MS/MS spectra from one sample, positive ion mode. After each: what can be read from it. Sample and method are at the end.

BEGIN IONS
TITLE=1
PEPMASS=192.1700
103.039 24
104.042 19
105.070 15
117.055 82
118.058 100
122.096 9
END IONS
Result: No annotation. Retention time: 414 s.

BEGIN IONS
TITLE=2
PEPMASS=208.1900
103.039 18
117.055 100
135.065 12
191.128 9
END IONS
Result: Ion formula probably C10H26NO3+. A better scan would help confirm this. Some main peaks are unassigned, so the spectrum may be mixed. Retention time: 415 s.

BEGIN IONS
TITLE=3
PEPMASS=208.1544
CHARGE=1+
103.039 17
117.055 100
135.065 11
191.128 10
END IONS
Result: C9H22NO4+; most likely C9H18O4 as [M+NH4]+. No structure assigned. Some main peaks are unassigned, so the spectrum may be mixed. Retention time: 415 s.

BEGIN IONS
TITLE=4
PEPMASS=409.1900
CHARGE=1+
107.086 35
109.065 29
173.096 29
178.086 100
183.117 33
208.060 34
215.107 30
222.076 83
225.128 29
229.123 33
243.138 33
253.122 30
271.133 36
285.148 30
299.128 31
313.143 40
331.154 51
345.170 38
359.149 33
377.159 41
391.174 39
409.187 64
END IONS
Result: Likely calcium adduct ion: CaC17H36NO5Cl+. Retention time: 417 s.

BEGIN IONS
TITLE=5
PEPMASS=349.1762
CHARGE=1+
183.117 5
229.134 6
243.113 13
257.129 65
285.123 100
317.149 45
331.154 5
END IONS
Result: C18H25N2O5+; most likely C18H24N2O5 as [M+H]+. No structure assigned. Retention time: 418 s.
Annotated peaks: 317.149 = C17H21N2O4+ (loss of CH4O); 285.123 = C16H17N2O3+ (loss of C2H8O2); 257.129 = C15H17N2O2+ (loss of C3H8O3); 243.113 = C14H15N2O2+; 229.134 = C14H17N2O+; 183.117 = C14H15+

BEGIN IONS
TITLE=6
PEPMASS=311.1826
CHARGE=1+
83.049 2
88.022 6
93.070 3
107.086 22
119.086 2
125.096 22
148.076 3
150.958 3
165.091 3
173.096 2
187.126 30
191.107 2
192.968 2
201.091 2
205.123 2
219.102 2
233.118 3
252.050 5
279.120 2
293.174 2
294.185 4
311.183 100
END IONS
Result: Ion formula C15H28NaO5+; adduct and structure open. Another ion of the same compound would help confirm this. Retention time: 419 s.

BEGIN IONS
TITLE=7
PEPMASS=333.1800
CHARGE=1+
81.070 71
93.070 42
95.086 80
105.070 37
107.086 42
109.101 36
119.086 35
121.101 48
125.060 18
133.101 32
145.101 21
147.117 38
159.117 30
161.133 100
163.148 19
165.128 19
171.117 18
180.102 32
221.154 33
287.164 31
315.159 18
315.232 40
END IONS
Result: Ion formula probably C18H25N2O4+. A better scan would help confirm this. Retention time: 421 s.
Annotated peaks: 221.154 = C14H21O2+; 180.102 = C10H14NO2+; 171.117 = C13H15+; 165.128 = C11H17O+; 163.148 = C12H19+; 161.133 = C12H17+; 159.117 = C12H15+; 147.117 = C11H15+; 145.101 = C11H13+; 133.101 = C10H13+; 125.060 = C7H9O2+; 121.101 = C9H13+; 119.086 = C9H11+; 109.101 = C8H13+; 107.086 = C8H11+; 105.070 = C8H9+; 95.086 = C7H11+; 93.070 = C7H9+; 81.070 = C6H9+

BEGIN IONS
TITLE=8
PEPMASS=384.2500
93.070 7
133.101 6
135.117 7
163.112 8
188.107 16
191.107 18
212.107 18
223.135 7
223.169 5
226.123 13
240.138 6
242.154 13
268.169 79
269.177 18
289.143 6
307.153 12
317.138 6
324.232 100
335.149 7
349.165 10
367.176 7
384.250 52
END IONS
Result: Fragments with one fitting formula: 163.112 C11H15O+, 135.117 C10H15+, 133.101 C10H13+, 93.070 C7H9+. Retention time: 421 s.

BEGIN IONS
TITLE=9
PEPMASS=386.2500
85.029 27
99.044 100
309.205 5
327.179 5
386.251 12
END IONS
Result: Fragments with one fitting formula: 99.044 C5H7O2+, 85.029 C4H5O2+. Retention time: 421 s.

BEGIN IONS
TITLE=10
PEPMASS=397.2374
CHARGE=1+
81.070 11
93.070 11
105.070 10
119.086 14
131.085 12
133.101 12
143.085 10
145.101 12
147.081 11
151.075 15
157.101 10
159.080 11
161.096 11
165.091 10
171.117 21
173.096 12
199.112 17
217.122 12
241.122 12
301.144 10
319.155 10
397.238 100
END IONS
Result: C25H33O4+; most likely C25H32O4 as [M+H]+. No structure assigned. Retention time: 423 s.
Annotated peaks: 397.238 = C25H33O4+ precursor; 301.144 = C18H21O4+ (loss of C7H12); 241.122 = C16H17O2+; 217.122 = C14H17O2+; 199.112 = C14H15O+; 173.096 = C12H13O+; 171.117 = C13H15+; 165.091 = C10H13O2+; 161.096 = C11H13O+; 159.080 = C11H11O+; 157.101 = C12H13+; 151.075 = C9H11O2+; 147.081 = C10H11O+; 145.101 = C11H13+; 143.085 = C11H11+; 133.101 = C10H13+; 131.085 = C10H11+; 119.086 = C9H11+; 105.070 = C8H9+; 93.070 = C7H9+; 81.070 = C6H9+

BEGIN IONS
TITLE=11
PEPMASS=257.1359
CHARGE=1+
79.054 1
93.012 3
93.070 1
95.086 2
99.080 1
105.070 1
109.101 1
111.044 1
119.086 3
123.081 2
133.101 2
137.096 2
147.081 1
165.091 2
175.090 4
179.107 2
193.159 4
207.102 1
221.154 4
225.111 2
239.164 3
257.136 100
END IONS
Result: Ion formula C11H22NaO5+; adduct and structure open. Another ion of the same compound would help confirm this. Retention time: 423 s.
Annotated peaks: 257.136 = C11H22NaO5+ precursor; 179.107 = C11H15O2+ (loss of H7NaO3); 165.091 = C10H13O2+ (loss of CH9NaO3); 147.081 = C10H11O+; 137.096 = C9H13O+; 133.101 = C10H13+; 123.081 = C8H11O+; 119.086 = C9H11+; 111.044 = C6H7O2+; 109.101 = C8H13+; 105.070 = C8H9+; 99.080 = C6H11O+; 95.086 = C7H11+; 93.070 = C7H9+; 79.054 = C6H7+

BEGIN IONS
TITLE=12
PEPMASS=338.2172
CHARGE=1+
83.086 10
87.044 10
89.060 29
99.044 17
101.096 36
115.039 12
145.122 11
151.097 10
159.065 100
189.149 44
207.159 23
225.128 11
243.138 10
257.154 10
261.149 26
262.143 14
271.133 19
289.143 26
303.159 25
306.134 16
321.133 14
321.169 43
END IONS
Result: C15H32NO7+; most likely C15H28O7 as [M+NH4]+. No structure assigned. Retention time: 424 s.
Annotated peaks: 207.159 = C10H23O4+; 189.149 = C10H21O3+; 159.065 = C7H11O4+; 151.097 = C6H15O4+; 145.122 = C8H17O2+; 115.039 = C5H7O3+; 101.096 = C6H13O+; 99.044 = C5H7O2+; 89.060 = C4H9O2+; 87.044 = C4H7O2+; 83.086 = C6H11+

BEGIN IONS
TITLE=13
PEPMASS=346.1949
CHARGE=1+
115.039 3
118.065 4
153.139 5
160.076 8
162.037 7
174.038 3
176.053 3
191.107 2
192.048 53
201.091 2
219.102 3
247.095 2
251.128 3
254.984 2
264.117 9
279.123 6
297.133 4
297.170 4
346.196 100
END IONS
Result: Formula candidates: C19H28N3OS+, score 0.24. Fragments with one fitting formula: 153.139 C9H17N2+, 118.065 C8H8N+. Retention time: 425 s.

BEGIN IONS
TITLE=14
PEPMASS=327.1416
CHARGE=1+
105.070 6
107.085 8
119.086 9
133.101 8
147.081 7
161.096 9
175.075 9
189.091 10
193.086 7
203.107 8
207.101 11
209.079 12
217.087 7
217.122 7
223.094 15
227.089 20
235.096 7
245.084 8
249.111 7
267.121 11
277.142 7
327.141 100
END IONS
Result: Ion formula probably C14H24NaO7+. Retention time: 425 s.
Annotated peaks: 327.141 = C14H24NaO7+ precursor; 267.121 = C12H20NaO5+ (loss of C2H4O2); 235.096 = C13H15O4+ (loss of CH9NaO3); 227.089 = C9H16NaO5+; 223.094 = C10H16NaO4+; 217.087 = C13H13O3+; 209.079 = C9H14NaO4+; 207.101 = C12H15O3+; 203.107 = C13H15O2+; 193.086 = C11H13O3+; 189.091 = C12H13O2+; 175.075 = C11H11O2+; 161.096 = C11H13O+; 147.081 = C10H11O+; 133.101 = C10H13+; 119.086 = C9H11+; 107.085 = C8H11+; 105.070 = C8H9+

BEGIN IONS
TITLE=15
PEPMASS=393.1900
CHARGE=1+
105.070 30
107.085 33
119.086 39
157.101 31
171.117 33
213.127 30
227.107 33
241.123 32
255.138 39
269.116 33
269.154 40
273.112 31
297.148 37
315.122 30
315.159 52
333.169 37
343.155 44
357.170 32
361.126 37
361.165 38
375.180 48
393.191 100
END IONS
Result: C21H29O7+; most likely C21H28O7 as [M+H]+. No structure assigned. Retention time: 427 s.
Annotated peaks: 393.191 = C21H29O7+ precursor; 375.180 = C21H27O6+ (loss of H2O); 361.165 = C20H25O6+ (loss of CH4O); 357.170 = C21H25O5+ (loss of 2 H2O); 343.155 = C20H23O5+ (loss of CH6O2); 333.169 = C19H25O5+ (loss of C2H4O2); 315.159 = C19H23O4+ (loss of C2H6O3); 315.122 = C18H19O5+ (loss of C3H10O2); 297.148 = C19H21O3+ (loss of C2H8O4); 273.112 = C16H17O4+; 269.154 = C18H21O2+; 255.138 = C17H19O2+; 241.123 = C16H17O2+; 227.107 = C15H15O2+; 213.127 = C15H17O+; 171.117 = C13H15+; 157.101 = C12H13+; 119.086 = C9H11+; 107.085 = C8H11+; 105.070 = C8H9+

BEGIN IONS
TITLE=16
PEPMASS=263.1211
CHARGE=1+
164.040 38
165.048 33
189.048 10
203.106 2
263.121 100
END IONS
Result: Formula candidates: C14H19N2OS+, score 0.74. If C14H19N2OS+: main product ions: 189.048 C10H9N2S+, 165.048 C8H9N2S+. Retention time: 430 s.

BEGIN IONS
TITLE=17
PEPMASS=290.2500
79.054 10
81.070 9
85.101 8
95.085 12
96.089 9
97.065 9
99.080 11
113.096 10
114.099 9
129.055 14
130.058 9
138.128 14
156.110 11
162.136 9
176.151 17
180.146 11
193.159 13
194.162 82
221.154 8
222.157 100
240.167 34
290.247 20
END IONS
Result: Fragments with one fitting formula: 85.101 C6H13+, 81.070 C6H9+, 79.054 C6H7+. Retention time: 430 s.

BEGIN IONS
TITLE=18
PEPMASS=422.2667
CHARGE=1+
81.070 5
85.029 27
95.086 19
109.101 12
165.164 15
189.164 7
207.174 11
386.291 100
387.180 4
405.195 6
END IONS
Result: Precursor loses HCl to 386.291. Fragments with one fitting formula: 165.164 C12H21+, 109.101 C8H13+, 95.086 C7H11+, 85.029 C4H5O2+. Retention time: 430 s.

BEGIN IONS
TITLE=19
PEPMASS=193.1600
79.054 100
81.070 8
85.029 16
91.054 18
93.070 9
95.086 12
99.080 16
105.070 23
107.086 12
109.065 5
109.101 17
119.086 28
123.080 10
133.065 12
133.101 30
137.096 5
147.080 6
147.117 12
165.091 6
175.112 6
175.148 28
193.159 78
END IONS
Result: Fragments with one fitting formula: 147.117 C11H15+, 137.096 C9H13O+, 133.101 C10H13+, 123.080 C8H11O+, 119.086 C9H11+, 109.101 C8H13+, 109.065 C7H9O+, 107.086 C8H11+, 105.070 C8H9+, 99.080 C6H11O+, 95.086 C7H11+, 93.070 C7H9+, 91.054 C7H7+, 81.070 C6H9+, 79.054 C6H7+. Retention time: 431 s.

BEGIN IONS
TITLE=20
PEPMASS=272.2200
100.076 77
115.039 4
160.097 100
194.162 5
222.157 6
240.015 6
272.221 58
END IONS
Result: No annotation. Retention time: 431 s.

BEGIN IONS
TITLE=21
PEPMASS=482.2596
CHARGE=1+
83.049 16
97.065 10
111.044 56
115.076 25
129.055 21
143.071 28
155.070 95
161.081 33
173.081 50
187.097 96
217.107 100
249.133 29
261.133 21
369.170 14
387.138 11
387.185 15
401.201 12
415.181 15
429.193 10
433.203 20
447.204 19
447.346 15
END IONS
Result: C21H40NO11+; most likely C21H36O11 as [M+NH4]+. No structure assigned. Retention time: 431 s.
Annotated peaks: 401.201 = C16H33O11+ (loss of C5H7N); 261.133 = C12H21O6+; 249.133 = C11H21O6+; 217.107 = C10H17O5+; 187.097 = C9H15O4+; 173.081 = C8H13O4+; 161.081 = C7H13O4+; 155.070 = C8H11O3+; 143.071 = C7H11O3+; 129.055 = C6H9O3+; 115.076 = C6H11O2+; 111.044 = C6H7O2+; 97.065 = C6H9O+; 83.049 = C5H7O+

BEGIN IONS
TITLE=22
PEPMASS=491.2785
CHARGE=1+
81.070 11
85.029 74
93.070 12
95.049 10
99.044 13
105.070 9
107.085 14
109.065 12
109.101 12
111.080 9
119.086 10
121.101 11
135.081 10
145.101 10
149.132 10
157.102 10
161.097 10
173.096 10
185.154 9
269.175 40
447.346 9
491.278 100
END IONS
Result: Formula candidates: C31H39O5+, score 0.30. Fragments with one fitting formula: 157.102 C12H13+, 149.132 C11H17+, 145.101 C11H13+, 135.081 C9H11O+, 121.101 C9H13+, 119.086 C9H11+, 111.080 C7H11O+, 109.101 C8H13+, 109.065 C7H9O+, 107.085 C8H11+, 105.070 C8H9+, 99.044 C5H7O2+, 95.049 C6H7O+, 93.070 C7H9+, 85.029 C4H5O2+, 81.070 C6H9+. Retention time: 432 s.

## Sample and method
Source given for the study: environmental samples
Instrument: Q Exactive
Material: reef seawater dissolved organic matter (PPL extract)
Setting: coral reef, Moorea
Extract: solid-phase extraction (PPL)
Title: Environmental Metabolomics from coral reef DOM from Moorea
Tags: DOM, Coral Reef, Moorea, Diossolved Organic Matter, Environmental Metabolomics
